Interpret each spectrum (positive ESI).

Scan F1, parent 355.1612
• 116.070, 112 C5H10NO2+
• 146.058, 143 C7H6N4+•
• 149.072, 76
• 157.037, 119 C6H7NO4+•
• 167.078, 66
• 171.078, 78
• 175.123, 77 C11H15N2+
• 177.065, 106 C9H9N2O2+
• 181.049, 999 C9H9O4+
• 182.052, 99
Ion formula probably C15H23N4O6+. Estimated probability 0.52. Retention time: 2.7 min.

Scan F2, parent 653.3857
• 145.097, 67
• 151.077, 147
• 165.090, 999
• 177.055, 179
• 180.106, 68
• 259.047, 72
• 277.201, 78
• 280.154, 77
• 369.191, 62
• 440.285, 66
Low-mass fragments fit 145.097 C6H13N2O2+. Formula: undetermined. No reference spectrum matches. Retention time: 5.2 min.

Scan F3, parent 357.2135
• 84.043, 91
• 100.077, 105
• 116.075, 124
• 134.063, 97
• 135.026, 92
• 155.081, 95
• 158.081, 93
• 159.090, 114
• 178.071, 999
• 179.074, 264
Low-mass fragments fit 158.081 C7H12NO3+. Formula: undetermined. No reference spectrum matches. Retention time: 2.5 min.

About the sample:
Species: Mus musculus
Mass spectrometer: maXis
Preparation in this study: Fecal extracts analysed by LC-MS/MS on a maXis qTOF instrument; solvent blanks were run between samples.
Sample: material: feces; method: maXis qTOF, LC-MS/MS; treatment: antibiotics (ampicillin, vancomycin, neomycin, metronidazole) and bile acid gavage; time: 48 hours
Title: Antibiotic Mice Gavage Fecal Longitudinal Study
